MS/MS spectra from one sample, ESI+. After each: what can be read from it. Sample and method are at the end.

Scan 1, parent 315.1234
(150.065,15)
(149.061,100) "C9H9O2+"
(105.033,41)
ID: [M+H]+ of C18H18O5, probably Diethylene glycol dibenzoate, O=C(OCCOCCOC(=O)c1ccccc1)c1ccccc1. A better scan would help confirm this. (p = 0.87). RT 3.9 min.
Structure candidates for C18H18O5 [M+H]+, most likely first: Diethylene glycol dibenzoate, O=C(OCCOCCOC(=O)c1ccccc1)c1ccccc1: 87% | other: 13%

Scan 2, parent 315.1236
(313.099,2)
(150.064,11)
(149.060,100) "C9H9O2+"
(105.034,32) "C7H5O+ benzoyl"
(77.037,4)
ID: [M+H]+ of C18H18O5, probably Diethylene glycol dibenzoate, O=C(OCCOCCOC(=O)c1ccccc1)c1ccccc1. A better scan would help confirm this. (p = 0.87). RT 3.9 min.
Structure candidates for C18H18O5 [M+H]+, most likely first: Diethylene glycol dibenzoate, O=C(OCCOCCOC(=O)c1ccccc1)c1ccccc1: 87% | other: 13%

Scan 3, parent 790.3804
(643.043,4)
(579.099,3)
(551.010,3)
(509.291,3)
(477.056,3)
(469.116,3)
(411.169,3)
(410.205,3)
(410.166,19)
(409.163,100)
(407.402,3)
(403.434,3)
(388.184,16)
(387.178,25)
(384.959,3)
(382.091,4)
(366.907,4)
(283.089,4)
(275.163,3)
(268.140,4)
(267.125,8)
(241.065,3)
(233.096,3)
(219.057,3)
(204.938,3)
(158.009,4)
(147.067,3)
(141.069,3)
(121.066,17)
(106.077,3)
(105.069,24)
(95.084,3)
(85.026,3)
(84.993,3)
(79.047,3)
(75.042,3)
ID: Tentative composition C44H56NO12+. Another ion of the same compound would help confirm this. RT 4.0 min.

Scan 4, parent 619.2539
(581.555,5)
(581.355,4)
(559.000,4)
(528.497,5)
(487.388,5)
(487.268,5)
(477.984,6)
(428.854,4)
(427.183,7)
(416.960,5)
(415.968,5)
(411.161,9)
(410.161,17)
(409.162,100) "C22H26NaO6+"
(407.492,4)
(374.946,4)
(368.944,4)
(351.007,4)
(337.104,6)
(308.918,4)
(292.944,5)
(284.345,7)
(280.040,4)
(270.960,4)
(260.931,4)
(247.936,6)
(246.922,5)
(245.940,4)
(233.081,11) "C13H13O4+"
(229.932,4)
(225.928,4)
(211.922,4)
(199.044,5) "C5H11O8+"
(197.074,4)
(149.952,4)
(105.035,5)
ID: Tentative composition C33H40NaO10+. (p = 0.63). RT 4.1 min.

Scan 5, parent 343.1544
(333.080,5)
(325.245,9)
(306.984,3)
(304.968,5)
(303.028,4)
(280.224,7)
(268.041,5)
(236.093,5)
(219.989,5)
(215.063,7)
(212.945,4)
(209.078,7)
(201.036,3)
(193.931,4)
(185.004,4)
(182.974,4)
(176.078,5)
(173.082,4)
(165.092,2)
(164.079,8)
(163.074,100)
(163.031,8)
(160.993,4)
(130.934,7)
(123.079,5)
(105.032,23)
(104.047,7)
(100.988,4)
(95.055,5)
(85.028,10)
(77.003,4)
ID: The ion is C20H23O5+. RT 4.1 min.

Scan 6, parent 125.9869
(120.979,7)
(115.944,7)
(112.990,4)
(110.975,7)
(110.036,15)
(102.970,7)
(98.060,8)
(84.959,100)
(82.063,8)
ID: Likely calcium adduct ion: CaC3H4NO2+. (p = 0.65). RT 4.2 min.

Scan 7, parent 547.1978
(509.024,6)
(486.661,7)
(481.007,8)
(471.987,7)
(468.012,7)
(451.515,6)
(442.514,11)
(436.928,11)
(431.816,7)
(393.478,8)
(393.055,7)
(391.267,8)
(371.991,10)
(357.058,9)
(353.004,10)
(339.163,6)
(338.109,33)
(337.109,100) "C20H17O5+"
(328.817,10)
(327.206,7)
(310.023,6)
(277.142,9)
(241.029,7)
(233.078,14)
(224.958,6)
(223.050,6)
(213.856,7)
(196.922,8)
(194.089,12)
(193.927,7)
(186.912,7)
(157.014,5) "C6H5O5+"
(154.996,5)
(149.055,7)
(144.112,5)
(115.961,7)
ID: Tentative composition C31H31O9+. (p = 0.57). RT 4.3 min.

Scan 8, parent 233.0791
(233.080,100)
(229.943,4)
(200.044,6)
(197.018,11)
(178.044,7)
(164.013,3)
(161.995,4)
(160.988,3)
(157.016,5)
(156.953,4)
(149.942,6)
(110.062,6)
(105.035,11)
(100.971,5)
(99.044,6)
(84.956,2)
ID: Tentative composition C11H14NaO4+. A better scan would help confirm this. RT 4.3 min.

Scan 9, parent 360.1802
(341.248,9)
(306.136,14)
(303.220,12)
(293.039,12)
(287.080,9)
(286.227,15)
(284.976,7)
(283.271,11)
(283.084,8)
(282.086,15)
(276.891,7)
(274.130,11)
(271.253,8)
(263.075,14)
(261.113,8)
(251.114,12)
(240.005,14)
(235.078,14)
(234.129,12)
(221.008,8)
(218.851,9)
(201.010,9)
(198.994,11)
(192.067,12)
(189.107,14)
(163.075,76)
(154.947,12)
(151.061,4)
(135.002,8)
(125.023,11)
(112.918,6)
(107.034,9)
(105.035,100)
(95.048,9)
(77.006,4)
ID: Tentative composition C20H26NO5+. A better scan would help confirm this. RT 4.4 min.

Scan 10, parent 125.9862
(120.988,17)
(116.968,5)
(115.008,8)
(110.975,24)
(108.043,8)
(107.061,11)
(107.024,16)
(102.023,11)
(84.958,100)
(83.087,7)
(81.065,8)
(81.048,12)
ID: Reads as inorganic or metal-containing ion. A better scan would help confirm this. (p = 0.53). RT 4.4 min.

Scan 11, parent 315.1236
(150.063,14)
(149.060,100) "C9H9O2+"
(123.080,2)
(105.034,30) "C7H5O+"
(77.037,2)
ID: Tentatively Diethylene glycol dibenzoate, O=C(OCCOCCOC(=O)c1ccccc1)c1ccccc1 or a related isomer (C18H18O5, [M+H]+). A better scan would help confirm this. (p = 0.54). RT 4.4 min.
Structure candidates for C18H18O5 [M+H]+, most likely first: Diethylene glycol dibenzoate, O=C(OCCOCCOC(=O)c1ccccc1)c1ccccc1: 46% | other: 54%

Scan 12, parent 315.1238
(150.064,10)
(149.060,100) "C9H9O2+"
(105.034,23) "C7H5O+"
(101.059,2)
ID: Tentatively Diethylene glycol dibenzoate, O=C(OCCOCCOC(=O)c1ccccc1)c1ccccc1 or a related isomer (C18H18O5, [M+H]+). A better scan would help confirm this. (p = 0.54). RT 4.4 min.
Structure candidates for C18H18O5 [M+H]+, most likely first: Diethylene glycol dibenzoate, O=C(OCCOCCOC(=O)c1ccccc1)c1ccccc1: 46% | other: 54%

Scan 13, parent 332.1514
(317.053,3)
(304.979,4)
(293.029,4)
(279.187,2)
(277.137,4)
(269.263,3)
(268.049,5)
(254.009,3)
(245.037,4)
(241.858,3)
(236.885,3)
(230.948,3)
(229.118,2)
(229.068,3)
(228.187,2)
(214.017,5)
(205.885,3)
(202.991,3)
(195.143,4)
(191.067,3)
(177.168,4)
(167.120,2)
(151.068,2)
(150.063,18)
(150.013,3)
(149.060,100) "C9H9O2+"
(128.146,4)
(124.988,3)
(115.076,4)
(107.050,4) "C7H7O+"
(105.034,11) "C7H5O+"
(77.036,3)
ID: The ion is C18H22NO5+. A better scan would help confirm this. (p = 0.94). RT 4.5 min.

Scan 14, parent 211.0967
(190.980,5)
(169.125,7)
(160.992,9)
(155.070,12) "C8H11O3+"
(153.088,5)
(150.066,8)
(149.060,100) "C9H9O2+"
(148.907,8)
(144.000,11)
(134.895,6)
(134.876,8)
(105.032,65)
ID: [M+H]+ of C11H14O4, probably 2-(2-Hydroxyethoxy)ethyl benzoate, O=C(OCCOCCO)c1ccccc1. Likely class: Benzene and substituted derivatives. A better scan would help confirm this. (p = 0.75). RT 4.5 min.
Structure candidates for C11H14O4 [M+H]+, most likely first: 2-(2-Hydroxyethoxy)ethyl benzoate, O=C(OCCOCCO)c1ccccc1: 75% | other: 25%

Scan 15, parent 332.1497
(318.932,3)
(285.172,3)
(279.012,2)
(277.108,3)
(268.923,3)
(267.056,3)
(233.075,3)
(229.964,4)
(227.994,3)
(223.063,2)
(217.085,3)
(213.041,2)
(209.020,3)
(200.004,4)
(187.032,3)
(186.862,4)
(163.072,3)
(162.009,3)
(150.063,14)
(149.060,100) "C9H9O2+"
(149.012,3)
(139.934,3)
(121.102,3)
(106.034,5)
(105.033,31) "C7H5O+"
ID: The ion is C18H22NO5+. A better scan would help confirm this. (p = 0.94). RT 4.5 min.

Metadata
MS platform: maXis
Study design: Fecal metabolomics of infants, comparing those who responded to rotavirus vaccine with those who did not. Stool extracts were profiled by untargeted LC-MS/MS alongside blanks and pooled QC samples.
Sample: run type: blank
Study: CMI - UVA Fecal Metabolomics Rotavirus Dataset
Tags: CMI, GNPS, Fecal, Metabolomics
